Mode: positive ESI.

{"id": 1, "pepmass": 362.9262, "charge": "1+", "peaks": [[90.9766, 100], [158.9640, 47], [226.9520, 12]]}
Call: Reads as salt cluster ion (C5H5O10Na6+). Confidence 0.94. Retention time: 12.2 min.

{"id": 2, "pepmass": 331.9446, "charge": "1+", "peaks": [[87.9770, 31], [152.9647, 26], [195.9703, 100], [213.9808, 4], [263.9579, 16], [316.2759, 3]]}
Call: Likely inorganic or metal-containing ion. Confidence 0.80. Retention time: 12.2 min.

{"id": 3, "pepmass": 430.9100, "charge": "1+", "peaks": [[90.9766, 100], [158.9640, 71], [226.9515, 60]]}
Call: Likely inorganic or metal-containing ion. Confidence 0.80. Retention time: 12.2 min.

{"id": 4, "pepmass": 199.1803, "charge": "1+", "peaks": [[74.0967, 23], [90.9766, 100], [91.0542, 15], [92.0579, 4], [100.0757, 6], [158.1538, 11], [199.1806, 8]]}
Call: Ion formula probably C11H23N2O+. Much of the strong signal is not assigned to this ion. Retention time: 12.1 min.

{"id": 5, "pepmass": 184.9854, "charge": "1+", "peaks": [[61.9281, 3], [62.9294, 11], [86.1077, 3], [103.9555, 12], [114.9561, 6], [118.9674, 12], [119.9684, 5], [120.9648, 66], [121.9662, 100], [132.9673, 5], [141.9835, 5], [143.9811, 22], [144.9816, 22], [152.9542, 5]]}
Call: Likely inorganic or metal-containing ion. Confidence 0.80. Retention time: 12.2 min.

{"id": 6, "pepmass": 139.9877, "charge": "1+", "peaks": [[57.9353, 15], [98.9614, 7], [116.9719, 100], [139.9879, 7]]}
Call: Likely inorganic or metal-containing ion. Confidence 0.80. Retention time: 12.0 min.

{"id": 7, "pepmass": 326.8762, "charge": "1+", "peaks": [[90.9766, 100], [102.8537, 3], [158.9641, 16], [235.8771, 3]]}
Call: Likely inorganic or metal-containing ion. Confidence 0.65. Retention time: 12.1 min.

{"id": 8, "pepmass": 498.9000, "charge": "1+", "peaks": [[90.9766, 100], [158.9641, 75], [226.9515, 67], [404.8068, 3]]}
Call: Reads as salt cluster ion (C7H3O10F6Na6+). Confidence 0.96. Retention time: 12.2 min.

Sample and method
MS platform: Q Exactive
Run details: run type: blank
Data set: ONR Primary - Rat - fecal
Keywords: ONR, Stool, metabolomics, sleep, GNPS
